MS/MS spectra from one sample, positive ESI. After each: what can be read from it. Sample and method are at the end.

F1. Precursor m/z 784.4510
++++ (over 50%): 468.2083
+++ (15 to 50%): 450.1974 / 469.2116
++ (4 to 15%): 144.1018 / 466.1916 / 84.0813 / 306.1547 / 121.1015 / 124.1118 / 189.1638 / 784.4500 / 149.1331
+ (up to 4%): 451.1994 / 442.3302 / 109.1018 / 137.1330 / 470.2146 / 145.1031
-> Low-mass fragments fit 144.1018 C7H14NO2+, 124.1118 C8H14N+, 121.1015 C9H13+, 84.0813 C5H10N+. No formula scored well. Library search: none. RT 260 s.

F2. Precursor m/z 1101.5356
++++ (over 50%): 269.2263 [C20H29+] / 147.0651 [C6H11O4+] / 287.2364 [C20H31O+] / 129.0549 [C6H9O3+]
+++ (15 to 50%): 309.1184 [C12H21O9+] / 293.1229 [C12H21O8+] / 270.2289 / 273.0978 [C12H17O7+] / 163.0601 [C6H11O5+] / 288.2401 / 415.2852 [C26H39O4+] / 161.1333 [C12H17+] / 275.1120 [C12H19O7+] / 85.0294 [C4H5O2+] / 175.1474 [C13H19+]
++ (4 to 15%): 213.1636 [C16H21+] / 239.0901 / 145.0494 [C6H9O4+]
-> Tentatively C=CC(C)(CCC=C(CO)CCC=C(C)CCC=C(C)COC1OC(COC2OC(C)C(O)C(O)C2O)C(OC2OC(C)C(O)C(O)C2O)C(O)C1O)OC1OC(CO)C(OC2OC(CO)C(O)C(O)C2O)C(O)C1O or a related isomer (C50H84O26, [M+H]+). Class: Prenol lipids. Confidence 0.52. RT 256 s.
Ranked candidates for C50H84O26 [M+H]+: C=CC(C)(CCC=C(CO)CCC=C(C)CCC=C(C)COC1OC(COC2OC(C)C(O)C(O)C2O)C(OC2OC(C)C(O)C(O)C2O)C(O)C1O)OC1OC(CO)C(OC2OC(CO)C(O)C(O)C2O)C(O)C1O (8%); C=CC(C)(CCC=C(C)CCC=C(C)C(O)CC=C(C)COC1OC(COC2OC(C)C(O)C(O)C2O)C(OC2OC(C)C(O)C(O)C2O)C(O)C1O)OC1OC(CO)C(O)C(O)C1OC1OC(CO)C(O)C(O)C1O (6%); Capsianoside III, C=CC(C)(CCC=C(C)CCC=C(C)CCC=C(C)COC1OC(CO)C(O)C(O)C1OC1OC(COC2OC(C)C(O)C(O)C2O)C(O)C(O)C1O)OC1OC(CO)C(O)C(O)C1OC1OC(CO)C(O)C(O)C1O (3%); none of these (83%)

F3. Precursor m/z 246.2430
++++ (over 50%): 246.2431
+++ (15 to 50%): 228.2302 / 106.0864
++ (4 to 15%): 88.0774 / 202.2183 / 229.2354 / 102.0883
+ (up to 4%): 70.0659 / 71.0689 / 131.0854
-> Ion formula C14H32NO2+; adduct and structure open. This scan alone may not settle the call. RT 283 s.

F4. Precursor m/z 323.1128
++++ (over 50%): 177.0547 [C10H9O3+ loss of C6H10O4] / 145.0282 [C9H5O2+ loss of C7H14O5]
++ (4 to 15%): 178.0577 / 117.0344 [C8H5O+] / 149.0605 [C9H9O2+ loss of C7H10O5] / 85.0296 / 146.0321 / 137.0574
+ (up to 4%): 97.0284 / 127.0383
-> Tentatively COc1cc(C=CC(=O)OC2C(C)OC(O)C(O)C2O)ccc1O or a related isomer (C16H20O8, [M+H-H2O]+). Class: Cinnamic acids and derivatives. Confidence 0.52. RT 295 s.
Ranked candidates for C16H20O8 [M+H-H2O]+: COc1cc(C=CC(=O)OC2C(C)OC(O)C(O)C2O)ccc1O (40%); COc1cc(C=CC(=O)OC2C(O)C(C)OC(O)C2O)ccc1O (6%); COc1cc(C=CC(=O)OC2C(O)OC(C)C(O)C2O)ccc1O (6%); none of these (48%)

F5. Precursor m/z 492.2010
++++ (over 50%): 251.1071 [C17H15O2+] / 279.1009 [C18H15O3+] / 137.0596 [C8H9O2+] / 311.1274 [C19H19O4+ loss of C9H11NO3] / 164.0697 / 161.0590 [C10H9O2+]
+++ (15 to 50%): 121.0656 [C8H9O+] / 175.0756 [C11H11O2+] / 252.1099 / 149.0595 [C9H9O2+] / 280.1063 / 219.0799 [C16H11O+] / 187.0733 / 279.0382 [C12H9NO7+•] / 247.0727
++ (4 to 15%): 329.1376 [C19H21O5+ loss of C9H9NO2] / 162.0664 / 133.0653 [C9H9O+]
-> [M+H]+ of C28H29NO7; best candidate, uncertain: COc1cc(C2Oc3c(OC)cc(C=CC(=O)NCCc4ccc(O)cc4)cc3C2CO)ccc1O. Class: 2-arylbenzofuran flavonoids. This scan alone may not settle the call. Confidence 0.50. RT 270 s.
Ranked candidates for C28H29NO7 [M+H]+: COc1cc(C2Oc3c(OC)cc(C=CC(=O)NCCc4ccc(O)cc4)cc3C2CO)ccc1O (50%); none of these (50%)

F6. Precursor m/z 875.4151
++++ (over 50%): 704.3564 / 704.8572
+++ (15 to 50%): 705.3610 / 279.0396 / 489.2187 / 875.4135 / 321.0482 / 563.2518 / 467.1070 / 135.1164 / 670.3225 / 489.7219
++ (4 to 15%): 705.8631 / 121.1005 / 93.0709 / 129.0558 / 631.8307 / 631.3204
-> Low-mass fragments fit 135.1164 C10H15+. No formula scored well. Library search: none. RT 330 s.

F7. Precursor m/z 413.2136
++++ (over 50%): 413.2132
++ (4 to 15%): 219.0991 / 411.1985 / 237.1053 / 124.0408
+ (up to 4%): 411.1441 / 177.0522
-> Tentative composition C19H34NaO8+. This scan alone may not settle the call. RT 204 s.

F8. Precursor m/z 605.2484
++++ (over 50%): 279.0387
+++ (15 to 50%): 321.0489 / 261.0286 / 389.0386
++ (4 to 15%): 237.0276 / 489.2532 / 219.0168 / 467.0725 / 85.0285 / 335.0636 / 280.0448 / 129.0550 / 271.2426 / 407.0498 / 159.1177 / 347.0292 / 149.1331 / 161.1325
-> Low-mass fragments fit 159.1177 C12H15+, 129.0550 C6H9O3+, 85.0285 C4H5O2+. No formula scored well. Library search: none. RT 281 s.

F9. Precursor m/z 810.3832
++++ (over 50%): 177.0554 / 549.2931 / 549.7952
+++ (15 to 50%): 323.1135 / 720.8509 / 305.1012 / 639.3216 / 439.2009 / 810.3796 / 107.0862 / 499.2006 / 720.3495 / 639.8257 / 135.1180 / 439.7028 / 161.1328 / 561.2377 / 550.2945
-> Low-mass fragments fit 161.1328 C12H17+, 107.0862 C8H11+. No formula scored well. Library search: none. RT 295 s.

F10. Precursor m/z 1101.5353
++++ (over 50%): 147.0651 [C6H11O4+] / 309.1180 [C12H21O9+]
+++ (15 to 50%): 271.2420 [C20H31+] / 129.0547 [C6H9O3+] / 145.0493 [C6H9O4+] / 163.0602 [C6H11O5+] / 273.0968 [C12H17O7+] / 325.1132 [C12H21O10+]
++ (4 to 15%): 85.0290 [C4H5O2+] / 255.0868 [C12H15O6+] / 272.2453 / 310.1207 / 127.0389 [C6H7O3+] / 163.1482 [C12H19+] / 149.1327 [C11H17+] / 215.1803 [C16H23+] / 177.1639 [C13H21+] / 417.2999 [C26H41O4+]
-> Tentatively C=CC(C)(CCC=C(C)CCC=C(C)CCC=C(C)COC1OC(COC2OC(C)C(O)C(O)C2O)C(O)C(O)C1OC1OC(CO)C(O)C(O)C1O)OC1OC(CO)C(OC2OC(CO)C(O)C(O)C2O)C(O)C1O or a related isomer (C50H84O26, [M+H]+). Class: Prenol lipids. Confidence 0.53. RT 265 s.
Ranked candidates for C50H84O26 [M+H]+: C=CC(C)(CCC=C(C)CCC=C(C)CCC=C(C)COC1OC(COC2OC(C)C(O)C(O)C2O)C(O)C(O)C1OC1OC(CO)C(O)C(O)C1O)OC1OC(CO)C(O)C(O)C1OC1OC(CO)C(O)C(O)C1O (20%); Capsianoside III, C=CC(C)(CCC=C(C)CCC=C(C)CCC=C(C)COC1OC(CO)C(O)C(O)C1OC1OC(COC2OC(C)C(O)C(O)C2O)C(O)C(O)C1O)OC1OC(CO)C(O)C(O)C1OC1OC(CO)C(O)C(O)C1O (17%); C=CC(C)(CCC=C(C)CCC=C(C)CCC=C(C)COC1OC(COC2OC(C)C(O)C(O)C2O)C(O)C(O)C1OC1OC(CO)C(O)C(O)C1O)OC1OC(CO)C(OC2OC(CO)C(O)C(O)C2O)C(O)C1O (5%); C=CC(C)(CCC=C(C)CCC=C(C)C(O)CC=C(C)COC1OC(COC2OC(C)C(O)C(O)C2O)C(OC2OC(C)C(O)C(O)C2O)C(O)C1O)OC1OC(CO)C(O)C(O)C1OC1OC(CO)C(O)C(O)C1O (4%); none of these (54%)

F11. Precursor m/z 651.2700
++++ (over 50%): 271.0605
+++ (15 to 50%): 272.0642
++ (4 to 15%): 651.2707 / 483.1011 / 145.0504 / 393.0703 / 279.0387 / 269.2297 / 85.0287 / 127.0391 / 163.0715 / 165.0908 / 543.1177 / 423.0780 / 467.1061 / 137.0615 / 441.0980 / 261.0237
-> Low-mass fragments fit 127.0391 C6H7O3+, 85.0287 C4H5O2+. No formula scored well. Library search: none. RT 241 s.

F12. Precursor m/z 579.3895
++++ (over 50%): 273.2208 [C19H29O+]
+++ (15 to 50%): 417.3355 [C27H45O3+ loss of C6H10O5] / 161.1329 [C12H17+] / 255.2100 / 274.2251
++ (4 to 15%): 579.3893 [precursor] / 145.0482 / 147.1170 [C11H15+] / 159.1179 [C12H15+] / 256.2175 / 127.0390 [C6H7O3+] / 162.1355
+ (up to 4%): 418.3378 / 276.9984 / 115.0748 / 151.0380 / 85.0293 / 109.0655
-> Likely Timosaponin a1, CC1CCC2(OC1)OC1CC3C4CCC5CC(OC6OC(CO)C(O)C(O)C6O)CCC5(C)C4CCC3(C)C1C2C or a close isomer (C33H54O8, [M+H]+). Confidence 0.87. RT 253 s.
Ranked candidates: Timosaponin a1, CC1CCC2(OC1)OC1CC3C4CCC5CC(OC6OC(CO)C(O)C(O)C6O)CCC5(C)C4CCC3(C)C1C2C as [M+H]+ (48%); Asparagoside B, CC(CCC1(O)OC2CC3C4CCC5CC(O)CCC5(C)C4CCC3(C)C2C1C)COC1OC(CO)C(O)C(O)C1O as [M+H-H2O]+ (5%); CC1CCC2(OC1)OC1CC3C4CCC5CC(OC(O)C(O)=C(O)C(O)CCO)CCC5(C)C4CCC3(C)C1C2C as [M+H]+ (3%); none of these (44%)

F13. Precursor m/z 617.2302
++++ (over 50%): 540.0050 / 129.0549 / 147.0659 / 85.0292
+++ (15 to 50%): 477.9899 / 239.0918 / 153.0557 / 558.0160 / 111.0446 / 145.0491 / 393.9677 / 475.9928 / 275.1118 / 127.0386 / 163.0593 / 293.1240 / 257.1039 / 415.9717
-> Mass differences fit C12H20O10 to 293.1240. Low-mass fragments fit 129.0549 C6H9O3+, 111.0446 C6H7O2+. No formula scored well. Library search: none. RT 278 s.

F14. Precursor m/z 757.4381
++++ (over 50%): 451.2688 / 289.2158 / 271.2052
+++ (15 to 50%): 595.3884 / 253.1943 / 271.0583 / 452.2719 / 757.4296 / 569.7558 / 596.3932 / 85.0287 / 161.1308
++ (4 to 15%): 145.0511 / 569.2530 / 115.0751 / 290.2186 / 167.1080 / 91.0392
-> Low-mass fragments fit 145.0511 C7H5N4+, 91.0392 C3H7O3+, 85.0287 C4H5O2+. No formula scored well. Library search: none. RT 232 s.

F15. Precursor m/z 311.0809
++++ (over 50%): 156.0770 [C6H10N3O2+ (piece *Nc1cc(OC)nc(OC)n1)]
+++ (15 to 50%): 108.0445 [C6H6NO+] / 156.0117 [C6H6NO2S+ (piece *S(=O)(=O)c1ccc(N)cc1)] / 92.0500 [C6H6N+ (piece *c1ccc(N)cc1)] / 311.0808 [precursor]
++ (4 to 15%): 154.0616 [C6H8N3O2+ (piece *Nc1cc(OC)nc(OC)n1)] / 245.1034 [C12H13N4O2+ loss of H2O2S] / 173.0583 / 155.0684 / 218.0234 [C6H8N3O4S+ (piece *S(=O)(=O)Nc1cc(OC)nc(OC)n1)] / 157.0797 / 230.0793 / 177.0546 [C10H9O3+ loss of C2H6N4OS] / 127.0504 [C5H7N2O2+ loss of C7H8N2O2S] / 121.0651 [C8H9O+ loss of C4H6N4O3S] / 110.0606 [C6H8NO+]
+ (up to 4%): 141.0534 / 145.0288
-> Likely Sulfadimethoxine, COc1cc(NS(=O)(=O)c2ccc(N)cc2)nc(OC)n1 (C12H14N4O4S, [M+H]+). Class: Benzene and substituted derivatives. Confidence 0.79. RT 247 s.
Ranked candidates for C12H14N4O4S [M+H]+: Sulfadimethoxine, COc1cc(NS(=O)(=O)c2ccc(N)cc2)nc(OC)n1 (79%); sulphamoprine, COc1cc(OC)nc(NS(=O)(=O)c2ccc(N)cc2)n1 (9%); Sulfadoxine, COc1ncnc(NS(=O)(=O)c2ccc(N)cc2)c1OC (5%); none of these (7%)

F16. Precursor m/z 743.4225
++++ (over 50%): 129.0546 [C6H9O3+] / 271.2422 [C20H31+] / 147.0662 [C6H11O4+] / 85.0293 [C4H5O2+]
+++ (15 to 50%): 417.2992 [C26H41O4+] / 149.1331 [C11H17+] / 269.2253 / 161.1323 [C12H17+] / 109.1001 / 399.2859 / 121.1018 [C9H13+] / 381.2785 [C26H37O2+] / 239.0889 / 159.1170 [C12H15+] / 153.0537 / 293.1240 [C12H21O8+] / 119.0851 [C9H11+] / 272.2430
-> C38H63O14+; most likely C38H62O14 as [M+H]+. No structure assigned. Class: Prenol lipids. Confidence 0.76. RT 320 s.

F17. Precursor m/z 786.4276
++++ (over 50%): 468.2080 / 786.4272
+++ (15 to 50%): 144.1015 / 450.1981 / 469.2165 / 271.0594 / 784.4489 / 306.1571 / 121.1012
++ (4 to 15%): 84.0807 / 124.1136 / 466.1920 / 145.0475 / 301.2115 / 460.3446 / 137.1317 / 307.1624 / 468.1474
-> Low-mass fragments fit 121.1012 C9H13+, 84.0807 C5H10N+. No formula scored well. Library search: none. RT 263 s.

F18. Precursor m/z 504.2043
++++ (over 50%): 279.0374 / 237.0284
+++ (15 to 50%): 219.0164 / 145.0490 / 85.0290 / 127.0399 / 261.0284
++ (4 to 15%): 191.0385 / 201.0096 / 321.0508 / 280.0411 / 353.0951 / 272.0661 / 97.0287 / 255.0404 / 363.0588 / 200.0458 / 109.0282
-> Low-mass fragments fit 97.0287 C5H5O2+, 85.0290 C4H5O2+. No formula scored well. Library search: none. RT 268 s.

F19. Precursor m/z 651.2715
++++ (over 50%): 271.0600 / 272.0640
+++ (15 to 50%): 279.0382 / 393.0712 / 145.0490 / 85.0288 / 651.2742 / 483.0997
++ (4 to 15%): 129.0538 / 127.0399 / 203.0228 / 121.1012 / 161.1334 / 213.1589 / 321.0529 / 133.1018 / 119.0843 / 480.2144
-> Low-mass fragments fit 133.1018 C10H13+, 121.1012 C9H13+, 85.0288 C4H5O2+. No formula scored well. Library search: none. RT 242 s.

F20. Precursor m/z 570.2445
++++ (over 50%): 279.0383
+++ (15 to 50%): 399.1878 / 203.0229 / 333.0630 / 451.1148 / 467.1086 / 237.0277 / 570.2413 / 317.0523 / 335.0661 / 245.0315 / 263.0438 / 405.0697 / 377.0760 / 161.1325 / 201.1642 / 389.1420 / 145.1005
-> Low-mass fragments fit 161.1325 C12H17+. No formula scored well. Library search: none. RT 246 s.

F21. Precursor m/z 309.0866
++++ (over 50%): 263.0811 [C16H11N2O2+ loss of CH2O2]
+++ (15 to 50%): 206.0836 [C14H10N2+•]
++ (4 to 15%): 264.0843 / 281.0919 [C16H13N2O3+ loss of CO] / 235.0859 [C15H11N2O+ loss of C2H2O3] / 207.0894 / 205.0754 [C14H9N2+ loss of C3H4O4] / 156.0761 / 180.0806 [C13H10N+ loss of C4H3NO4] / 309.0871 [precursor]
+ (up to 4%): 234.0797 / 217.0749 / 156.0115 / 232.0647
-> Likely Flazin, O=C(O)c1cc2c([nH]c3ccccc32)c(-c2ccc(CO)o2)n1 (C17H12N2O4, [M+H]+). Class: Harmala alkaloids. Confidence 0.81. RT 257 s.
Ranked candidates for C17H12N2O4 [M+H]+: Flazin, O=C(O)c1cc2c([nH]c3ccccc32)c(-c2ccc(CO)o2)n1 (81%); none of these (19%)

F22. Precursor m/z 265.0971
++++ (over 50%): 206.0838 [C14H10N2+•] / 265.0970 [precursor]
+++ (15 to 50%): 247.0860 [C16H11N2O+ loss of H2O] / 207.0892 / 219.0913 [C15H11N2+ loss of CH2O2]
++ (4 to 15%): 185.0713 [C11H9N2O+ loss of C5H4O] / 235.0860 [C15H11N2O+ loss of CH2O] / 248.0918 / 167.0606 [C11H7N2+ (piece *c1nccc2c1[nH]c1ccccc12)] / 208.0963 / 220.0954
+ (up to 4%): 205.0775 / 193.0789 / 209.1047
-> Likely Perlolyrine, OCc1ccc(-c2nccc3c2[nH]c2ccccc23)o1 (C16H12N2O2, [M+H]+). Confidence 0.74. RT 221 s.
Ranked candidates for C16H12N2O2 [M+H]+: Perlolyrine, OCc1ccc(-c2nccc3c2[nH]c2ccccc23)o1 (74%); none of these (26%)

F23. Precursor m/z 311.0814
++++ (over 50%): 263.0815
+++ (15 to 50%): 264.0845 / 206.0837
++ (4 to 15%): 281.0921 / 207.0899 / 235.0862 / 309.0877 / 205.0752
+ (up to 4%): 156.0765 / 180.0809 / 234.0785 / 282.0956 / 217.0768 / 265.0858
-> Ion formula C12H15N4O4S+; adduct and structure open. RT 254 s.

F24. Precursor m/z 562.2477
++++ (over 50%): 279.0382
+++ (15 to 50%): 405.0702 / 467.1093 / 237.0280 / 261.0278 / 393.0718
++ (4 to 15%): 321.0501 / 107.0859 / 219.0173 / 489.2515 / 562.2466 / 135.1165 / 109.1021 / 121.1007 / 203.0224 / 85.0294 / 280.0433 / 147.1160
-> Low-mass fragments fit 135.1165 C10H15+, 107.0859 C8H11+. No formula scored well. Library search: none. RT 278 s.

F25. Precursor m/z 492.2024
++++ (over 50%): 305.0808 [C19H13O4+ loss of C9H17NO3] / 325.1073 [C19H17O5+ loss of C9H13NO2] / 137.0600 [C8H9O2+] / 201.0546 [C12H9O3+] / 337.1066 [C20H17O5+ loss of C8H13NO2] / 121.0646 [C8H9O+]
+++ (15 to 50%): 307.0957 / 277.0859 [C18H13O3+] / 293.0801 [C18H13O4+ loss of C10H17NO3] / 306.0844 / 462.1914 [C27H28NO6+ loss of CH2O] / 326.1126 / 279.0397 / 290.0573 [C18H10O4+•] / 265.0846 / 492.2039 [precursor] / 162.0672 [C10H10O2+•] / 338.1107
-> [M+H]+ of C28H29NO7; best candidate, uncertain: COc1cc(C2Oc3c(OC)cc(C=CC(=O)NCCc4ccc(O)cc4)cc3C2CO)ccc1O. Class: 2-arylbenzofuran flavonoids. Confidence 0.52. RT 275 s.
Ranked candidates for C28H29NO7 [M+H]+: COc1cc(C2Oc3c(OC)cc(C=CC(=O)NCCc4ccc(O)cc4)cc3C2CO)ccc1O (52%); none of these (48%)

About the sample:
Source given for the study: food metagenome
Acquired on: maXis
Study design: Untargeted LC-MS/MS metabolomics of simple and complex foods extracted in ethanol, part of a global food survey (plate 1). Samples were run at different dilutions alongside solvent blanks and standard mixes.
Preparation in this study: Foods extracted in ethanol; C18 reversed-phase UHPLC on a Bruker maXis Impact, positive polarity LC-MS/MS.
Sample metadata: material: food; dose: 10x dilution; method: C18 RP-UHPLC, positive mode, maXis Impact; extract: ethanol
Title: FOOD Project - Plate 1
